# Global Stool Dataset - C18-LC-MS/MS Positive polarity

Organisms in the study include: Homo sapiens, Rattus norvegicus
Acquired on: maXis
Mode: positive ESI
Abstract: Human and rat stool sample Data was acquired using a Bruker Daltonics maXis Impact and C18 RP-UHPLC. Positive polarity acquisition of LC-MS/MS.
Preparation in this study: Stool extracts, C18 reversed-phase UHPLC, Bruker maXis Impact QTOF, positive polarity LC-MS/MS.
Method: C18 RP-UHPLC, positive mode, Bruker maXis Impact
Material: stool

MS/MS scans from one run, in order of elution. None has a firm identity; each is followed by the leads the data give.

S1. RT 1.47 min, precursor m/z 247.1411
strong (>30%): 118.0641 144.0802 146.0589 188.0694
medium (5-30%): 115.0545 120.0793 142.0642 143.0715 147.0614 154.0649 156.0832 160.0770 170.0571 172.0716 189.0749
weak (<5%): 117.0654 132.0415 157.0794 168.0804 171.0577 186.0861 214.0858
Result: Low-mass fragments fit 120.0793 C8H10N+, 118.0641 C8H8N+. No confident formula. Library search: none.

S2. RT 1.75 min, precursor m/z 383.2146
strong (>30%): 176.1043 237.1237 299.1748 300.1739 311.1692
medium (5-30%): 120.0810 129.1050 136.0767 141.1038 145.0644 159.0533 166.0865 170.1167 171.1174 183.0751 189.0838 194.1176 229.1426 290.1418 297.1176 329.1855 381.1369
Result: Low-mass fragments fit 120.0810 C8H10N+. No confident formula. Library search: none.

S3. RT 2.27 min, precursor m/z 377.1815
strong (>30%): 110.0727 129.0659 [C5H9N2O2+] 132.0792 [C9H10N+] 158.0836 [C10H10N2+•] 159.0894 197.1043 [C10H15NO3+•] 215.1157 [C13H15N2O+] 259.1054 [C14H15N2O3+] 260.1355
medium (5-30%): 91.0524 120.0788 122.0683 129.1009 [C6H13N2O+] 137.1061 [C8H13N2+] 144.0821 170.0586 [C11H8NO+] 171.0691 205.0932 213.1066 223.1470 228.1044 283.1046
Result: Tentative composition C18H25N4O5+. A better scan would help confirm this. Estimated probability 0.90.
